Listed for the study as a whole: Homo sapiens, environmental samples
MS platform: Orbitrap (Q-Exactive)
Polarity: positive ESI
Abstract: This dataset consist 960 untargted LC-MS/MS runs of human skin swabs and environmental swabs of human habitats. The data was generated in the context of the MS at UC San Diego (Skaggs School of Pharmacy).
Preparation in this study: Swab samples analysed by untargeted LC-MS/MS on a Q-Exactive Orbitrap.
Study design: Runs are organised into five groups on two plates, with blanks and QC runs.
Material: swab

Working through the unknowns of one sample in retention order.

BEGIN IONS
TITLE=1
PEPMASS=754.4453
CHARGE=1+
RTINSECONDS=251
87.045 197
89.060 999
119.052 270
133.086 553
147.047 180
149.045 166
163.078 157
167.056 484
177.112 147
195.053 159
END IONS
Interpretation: Fragments with one fitting formula: 133.086 C6H13O3+, 89.060 C4H9O2+, 87.045 C4H7O2+. Often a marker: 133.086 (polyethylene glycol unit), 89.060 (polyethylene glycol unit); isomers are possible.

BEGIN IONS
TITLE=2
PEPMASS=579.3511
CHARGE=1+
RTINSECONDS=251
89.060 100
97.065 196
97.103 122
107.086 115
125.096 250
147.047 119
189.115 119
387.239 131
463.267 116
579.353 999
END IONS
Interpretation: Ion formula probably C32H51O9+. This scan alone may not settle the call.

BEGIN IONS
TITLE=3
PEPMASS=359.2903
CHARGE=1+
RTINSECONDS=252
93.070 28
95.086 37
107.086 23
109.101 30
125.096 24
160.097 999 C7H14NO3+
161.100 87
240.232 566 C15H30NO+
241.235 114
256.227 31
END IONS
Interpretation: Tentatively 3-hydroxytetradecanoyl ornithine, CCCCCCCCCCCC(O)CC(=O)NC(CCCN)C(=O)O or a related isomer (C19H38N2O4, [M+H]+). This scan alone may not settle the call.
Candidates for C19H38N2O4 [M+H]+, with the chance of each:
  3-hydroxytetradecanoyl ornithine, CCCCCCCCCCCC(O)CC(=O)NC(CCCN)C(=O)O (46%)
  not listed (54%)

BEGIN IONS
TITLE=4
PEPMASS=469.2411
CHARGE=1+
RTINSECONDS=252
87.045 999 C4H7O2+
97.102 161 C7H13+
107.086 100 C8H11+
117.091 84 C6H13O2+
125.096 208 C8H13O+
133.101 104 C10H13+
161.096 68 C11H13O+
189.112 142 C9H17O4+
227.128 108 C12H19O4+
469.240 286 precursor
END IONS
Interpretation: Ion formula probably C22H38NaO9+.

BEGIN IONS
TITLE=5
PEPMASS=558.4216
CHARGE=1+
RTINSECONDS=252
99.081 47 C6H11O+
101.096 38
115.076 105 C6H11O2+
117.091 999 C6H13O2+
118.094 79
175.133 400 C9H19O3+
176.136 44
233.174 140 C12H25O4+
291.216 40 C15H31O5+
447.347 32
END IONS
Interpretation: Tentatively PPG (9), CC(O)COC(C)COC(C)COC(C)COC(C)COC(C)COC(C)COC(C)COC(C)CO (C27H56O10, [M+NH4]+). Likely class: Organooxygen compounds.
Candidates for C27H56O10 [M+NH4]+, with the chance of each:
  PPG (9), CC(O)COC(C)COC(C)COC(C)COC(C)COC(C)COC(C)COC(C)COC(C)CO (67%)
  not listed (33%)

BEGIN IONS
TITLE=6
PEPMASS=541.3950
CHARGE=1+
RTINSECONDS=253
97.065 93 C6H9O+
99.081 78 C6H11O+
115.076 131 C6H11O2+
117.091 999 C6H13O2+
118.096 64
125.096 70 C8H13O+
157.122 80 C9H17O2+
175.133 301 C9H19O3+
233.174 81 C12H25O4+
447.347 74
END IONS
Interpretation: Tentatively PPG (9), CC(O)COC(C)COC(C)COC(C)COC(C)COC(C)COC(C)COC(C)COC(C)CO (C27H56O10, [M+H]+). Likely class: Organooxygen compounds.
Candidates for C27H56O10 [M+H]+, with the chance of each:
  PPG (9), CC(O)COC(C)COC(C)COC(C)COC(C)COC(C)COC(C)COC(C)COC(C)CO (64%)
  not listed (36%)

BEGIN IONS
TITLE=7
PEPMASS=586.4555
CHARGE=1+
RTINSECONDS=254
81.070 100 C6H9+
99.081 131 C6H11O+
107.086 134 C8H11+
115.076 136 C6H11O2+
117.091 999 C6H13O2+
125.096 188 C8H13O+
157.122 164 C9H17O2+
175.133 483 C9H19O3+
227.128 108 C12H19O4+
233.174 204 C12H25O4+
END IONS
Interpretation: C29H64NO10+; most likely C29H60O10 as [M+NH4]+. No structure assigned. This scan alone may not settle the call.
Candidates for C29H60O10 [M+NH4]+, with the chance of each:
  CCOCC(C)OCC(C)OCC(C)OCC(C)OCC(C)OCC(C)OCC(C)OCC(C)OCC(C)O (28%)
  CCOC(C)COC(C)COC(C)COC(C)COC(C)COC(C)COC(C)COC(C)COC(C)CO (22%)
  not listed (50%)

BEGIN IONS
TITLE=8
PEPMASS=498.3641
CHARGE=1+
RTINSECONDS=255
81.070 124 C6H9+
87.045 427 C4H7O2+
89.060 239 C4H9O2+
99.045 131 C5H7O2+
99.081 340 C6H11O+
101.097 107 C6H13O+
115.076 328 C6H11O2+
133.086 210 C6H13O3+
157.122 999 C9H17O2+
158.128 113
END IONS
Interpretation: Ion formula probably C24H52NO9+. This scan alone may not settle the call.

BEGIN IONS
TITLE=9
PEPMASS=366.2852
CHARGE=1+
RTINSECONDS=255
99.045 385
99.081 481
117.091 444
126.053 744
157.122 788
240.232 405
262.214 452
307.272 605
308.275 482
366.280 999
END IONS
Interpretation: Fragments with one fitting formula: 157.122 C9H17O2+, 117.091 C6H13O2+, 99.081 C6H11O+, 99.045 C5H7O2+.

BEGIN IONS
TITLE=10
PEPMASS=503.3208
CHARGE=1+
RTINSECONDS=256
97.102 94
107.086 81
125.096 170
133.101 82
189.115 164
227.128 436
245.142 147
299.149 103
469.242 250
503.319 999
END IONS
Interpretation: Fragments with one fitting formula: 133.101 C10H13+, 125.096 C8H13O+, 107.086 C8H11+, 97.102 C7H13+.

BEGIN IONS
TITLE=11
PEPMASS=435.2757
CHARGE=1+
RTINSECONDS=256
109.101 92 C8H13+
113.060 833 C6H9O2+
125.096 87 C8H13O+
189.112 77 C9H17O4+
227.128 153 C12H19O4+
229.144 97 C12H21O4+
245.138 92 C12H21O5+
399.238 83
400.241 64
435.273 999 precursor
END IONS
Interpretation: Ion formula probably C25H39O6+. The call may need more than this one scan.

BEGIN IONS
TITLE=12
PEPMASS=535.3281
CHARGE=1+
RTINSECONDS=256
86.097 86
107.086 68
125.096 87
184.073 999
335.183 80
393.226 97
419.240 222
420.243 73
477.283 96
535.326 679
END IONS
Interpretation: Fragments with one fitting formula: 125.096 C8H13O+, 107.086 C8H11+, 86.097 C5H12N+.

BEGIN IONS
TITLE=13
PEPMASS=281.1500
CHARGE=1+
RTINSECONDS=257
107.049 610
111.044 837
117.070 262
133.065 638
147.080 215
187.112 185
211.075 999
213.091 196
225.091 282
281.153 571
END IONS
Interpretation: Ranked ion formulas (unconfirmed): C14H21N2O4+, score 0.17. Fragments with one fitting formula: 117.070 C9H9+, 111.044 C6H7O2+, 107.049 C7H7O+.

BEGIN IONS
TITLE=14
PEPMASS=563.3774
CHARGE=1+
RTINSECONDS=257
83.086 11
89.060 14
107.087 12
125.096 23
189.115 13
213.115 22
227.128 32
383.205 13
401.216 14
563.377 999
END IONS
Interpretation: The ion is C27H56NaO10+. Another ion of the same compound would help confirm this.

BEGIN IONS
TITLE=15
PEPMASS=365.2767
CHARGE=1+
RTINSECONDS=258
117.055 77 C5H9O3+
117.091 42 C6H13O2+
126.053 508 C4H9NNaO2+
240.232 292 C15H30NO+
241.235 65
262.214 433 C15H29NNaO+
263.217 93
307.272 548 C17H36N2NaO+ (C2H2O2 lost)
308.275 127
365.277 999 precursor
END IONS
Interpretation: Likely Lauramidopropyl betaine, CCCCCCCCCCCC(=O)NCCC[N+](C)(C)CC(=O)[O-] or a close isomer (C19H38N2O3, [M+Na]+).
Candidates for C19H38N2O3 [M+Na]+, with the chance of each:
  Lauramidopropyl betaine, CCCCCCCCCCCC(=O)NCCC[N+](C)(C)CC(=O)[O-] (84%)
  not listed (16%)

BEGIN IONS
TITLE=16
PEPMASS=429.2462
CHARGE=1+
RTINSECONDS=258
81.070 208 C6H9+
97.102 343 C7H13+
107.086 258 C8H11+
121.101 292 C9H13+
125.096 999 C8H13O+
139.112 311 C9H15O+
189.114 230
377.269 450
395.281 422
429.247 465 precursor
END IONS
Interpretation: Ion formula probably C22H37O8+. This scan alone may not settle the call.

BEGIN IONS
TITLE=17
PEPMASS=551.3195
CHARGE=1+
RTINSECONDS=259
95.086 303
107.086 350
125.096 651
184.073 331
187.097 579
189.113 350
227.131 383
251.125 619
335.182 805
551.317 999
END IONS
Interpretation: Fragments with one fitting formula: 125.096 C8H13O+, 107.086 C8H11+, 95.086 C7H11+.

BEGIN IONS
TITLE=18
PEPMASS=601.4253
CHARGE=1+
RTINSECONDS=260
87.045 307 C4H7O2+
102.055 608
117.055 239 C5H9O3+
117.091 999 C6H13O2+
123.081 237 C8H11O+
125.096 515 C8H13O+
175.133 548 C9H19O3+
189.112 349 C9H17O4+
227.127 581 C12H19O4+
233.175 267 C12H25O4+
END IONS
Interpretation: Ion formula probably C40H57O4+. The call may need more than this one scan.

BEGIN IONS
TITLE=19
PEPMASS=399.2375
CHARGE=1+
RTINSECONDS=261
81.070 180 C6H9+
83.086 258 C6H11+
97.102 647 C7H13+
107.086 213 C8H11+
109.101 999 C8H13+
125.096 856 C8H13O+
173.117 256 C9H17O3+
189.112 657 C9H17O4+
227.128 502 C12H19O4+
399.238 926 precursor
END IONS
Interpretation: C21H35O7+; most likely C21H34O7 as [M+H]+. No structure assigned.

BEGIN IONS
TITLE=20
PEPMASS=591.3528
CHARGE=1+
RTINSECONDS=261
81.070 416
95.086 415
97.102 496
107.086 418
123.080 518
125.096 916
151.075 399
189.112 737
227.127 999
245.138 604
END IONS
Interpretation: Ranked ion formulas (unconfirmed): C33H51O9+, score 0.80. If C33H51O9+: fragments: 245.138 C12H21O5+, 227.127 C12H19O4+, 189.112 C9H17O4+, 151.075 C9H11O2+, 125.096 C8H13O+, 123.080 C8H11O+, 107.086 C8H11+, 97.102 C7H13+, 95.086 C7H11+, 81.070 C6H9+.

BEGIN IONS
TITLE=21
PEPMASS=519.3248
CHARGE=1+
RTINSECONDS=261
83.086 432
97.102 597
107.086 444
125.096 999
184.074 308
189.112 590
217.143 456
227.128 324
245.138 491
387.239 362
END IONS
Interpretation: Ranked ion formulas (unconfirmed): C29H47N2O4S+, score 0.53. If C29H47N2O4S+: assigned ions: 227.128 C12H19O4+, 217.143 C11H21O4+, 189.112 C9H17O4+, 125.096 C8H13O+, 107.086 C8H11+, 97.102 C7H13+, 83.086 C6H11+.

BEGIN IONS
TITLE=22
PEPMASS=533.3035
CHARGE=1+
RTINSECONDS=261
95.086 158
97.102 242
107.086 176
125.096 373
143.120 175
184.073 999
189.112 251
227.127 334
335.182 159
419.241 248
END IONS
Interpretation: Fragments with one fitting formula: 125.096 C8H13O+, 107.086 C8H11+, 97.102 C7H13+, 95.086 C7H11+.

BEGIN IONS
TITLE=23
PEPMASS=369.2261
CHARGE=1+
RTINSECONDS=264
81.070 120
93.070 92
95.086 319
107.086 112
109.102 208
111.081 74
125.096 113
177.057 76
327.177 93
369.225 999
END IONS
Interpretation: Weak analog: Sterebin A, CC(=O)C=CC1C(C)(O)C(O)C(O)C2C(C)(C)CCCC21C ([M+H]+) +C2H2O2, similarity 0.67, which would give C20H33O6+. Fragments with one fitting formula: 125.096 C8H13O+, 111.081 C7H11O+, 109.102 C8H13+, 107.086 C8H11+, 95.086 C7H11+, 93.070 C7H9+, 81.070 C6H9+.

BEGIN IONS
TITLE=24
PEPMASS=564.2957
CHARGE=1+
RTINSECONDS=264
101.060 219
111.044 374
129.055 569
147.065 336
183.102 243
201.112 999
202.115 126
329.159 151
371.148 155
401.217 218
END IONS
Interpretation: Fragments with one fitting formula: 129.055 C6H9O3+, 111.044 C6H7O2+, 101.060 C5H9O2+.

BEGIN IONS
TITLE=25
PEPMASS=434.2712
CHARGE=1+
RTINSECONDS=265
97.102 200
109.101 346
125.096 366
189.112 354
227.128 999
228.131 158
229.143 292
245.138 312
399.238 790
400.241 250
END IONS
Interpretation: Fragments with one fitting formula: 125.096 C8H13O+, 109.101 C8H13+, 97.102 C7H13+.

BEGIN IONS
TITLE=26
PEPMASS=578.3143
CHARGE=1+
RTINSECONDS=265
83.086 273 C6H11+
125.096 414 C8H13O+
175.097 325 C8H15O4+
189.112 393 C9H17O4+
199.097 259 C10H15O4+
213.112 897 C11H17O4+
227.128 999 C12H19O4+
373.185 265 C18H29O8+
387.200 297 C19H31O8+
401.216 285 C20H33O8+
END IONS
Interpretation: Ion formula probably C27H48NO12+.

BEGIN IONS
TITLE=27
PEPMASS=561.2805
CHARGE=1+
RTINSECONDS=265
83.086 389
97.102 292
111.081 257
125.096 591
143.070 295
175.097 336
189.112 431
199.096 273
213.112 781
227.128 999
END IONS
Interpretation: Ranked ion formulas (unconfirmed): C29H41N2O9+, score 0.38; C27H46O10P+, score 0.08. Fragments with one fitting formula: 143.070 C7H11O3+, 125.096 C8H13O+, 111.081 C7H11O+, 97.102 C7H13+, 83.086 C6H11+.

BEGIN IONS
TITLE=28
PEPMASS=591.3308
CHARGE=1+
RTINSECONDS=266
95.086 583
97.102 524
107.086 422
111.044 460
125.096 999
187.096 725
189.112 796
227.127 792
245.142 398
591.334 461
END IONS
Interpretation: Fragments with one fitting formula: 125.096 C8H13O+, 111.044 C6H7O2+, 107.086 C8H11+, 97.102 C7H13+, 95.086 C7H11+.

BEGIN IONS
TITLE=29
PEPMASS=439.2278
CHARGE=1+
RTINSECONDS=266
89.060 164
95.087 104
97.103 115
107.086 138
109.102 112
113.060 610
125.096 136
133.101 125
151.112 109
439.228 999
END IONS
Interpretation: Fragments with one fitting formula: 133.101 C10H13+, 125.096 C8H13O+, 113.060 C6H9O2+, 109.102 C8H13+, 107.086 C8H11+, 89.060 C4H9O2+. Often a marker: 89.060 (polyethylene glycol unit); isomers are possible.

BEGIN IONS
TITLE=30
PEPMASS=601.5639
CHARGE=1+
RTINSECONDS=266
95.086 29
97.102 33
107.086 31
125.096 56 C8H13O+
189.112 35
227.127 52 C12H19O4+
240.232 999 C15H30NO+
241.235 179
301.285 474 C17H37N2O2+
302.287 97
END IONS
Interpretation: Ion formula probably C34H73N4O4+.
Candidates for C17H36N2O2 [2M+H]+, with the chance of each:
  lauramidopropyl dimethylamine oxide, CCCCCCCCCCCC(=O)NCCC[N+](C)(C)[O-] (30%)
  not listed (70%)

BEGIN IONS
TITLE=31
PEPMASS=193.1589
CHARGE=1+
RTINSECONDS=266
81.070 84 C6H9+
93.070 546 C7H9+
107.086 148 C8H11+ (C5H10O lost)
119.086 127 C9H11+ (C4H10O lost)
133.101 103 C10H13+ (C3H8O lost)
135.044 79
135.117 999 C10H15+ (C3H6O lost)
136.120 136
147.117 78 C11H15+ (C2H6O lost)
175.148 267 C13H19+ (H2O lost)
END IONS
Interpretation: C13H21O+; most likely C13H20O as [M+H]+. No structure assigned.
Candidates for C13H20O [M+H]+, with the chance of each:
  Ionone, CC(=O)C=CC1C(C)=CCCC1(C)C (10%)
  1-(3-methyl-6-prop-1-en-2-ylcyclohex-2-en-1-yl)propan-2-one, C=C(C)C1CCC(C)=CC1CC(C)=O (5%)
  pseudoionone, CC(=O)C=CC=C(C)CCC=C(C)C (4%)
  not listed (81%)

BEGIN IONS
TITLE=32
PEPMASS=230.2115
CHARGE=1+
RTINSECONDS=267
76.076 999 C3H10NO+
81.071 136 C6H9+
85.102 101 C6H13+
95.086 144 C7H11+
109.103 71
121.101 158 C9H13+
139.112 154
173.098 62
212.201 229 C13H26NO+ (H2O lost)
230.213 236 precursor
END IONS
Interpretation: C13H28NO2+; most likely C13H27NO2 as [M+H]+. No structure assigned. This scan alone may not settle the call.
Candidates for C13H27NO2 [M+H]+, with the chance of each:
  N-(2-hydroxypropyl)decanamide, CCCCCCCCCC(=O)NCC(C)O (46%)
  not listed (54%)

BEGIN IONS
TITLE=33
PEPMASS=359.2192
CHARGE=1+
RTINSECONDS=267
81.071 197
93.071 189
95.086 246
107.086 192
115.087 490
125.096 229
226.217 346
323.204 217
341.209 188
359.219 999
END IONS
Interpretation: The ion is C20H32NaO4+. This scan alone may not settle the call.

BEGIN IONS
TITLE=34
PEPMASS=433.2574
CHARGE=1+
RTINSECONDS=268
97.102 179 C7H13+
107.086 129 C8H11+
109.103 170
125.096 315 C8H13O+
189.112 272 C9H17O4+
227.127 474 C12H19O4+
229.143 131 C12H21O4+
245.142 231
399.237 351
433.257 999 precursor
END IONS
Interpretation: Ion formula probably C23H38NaO6+. Another ion of the same compound would help confirm this.
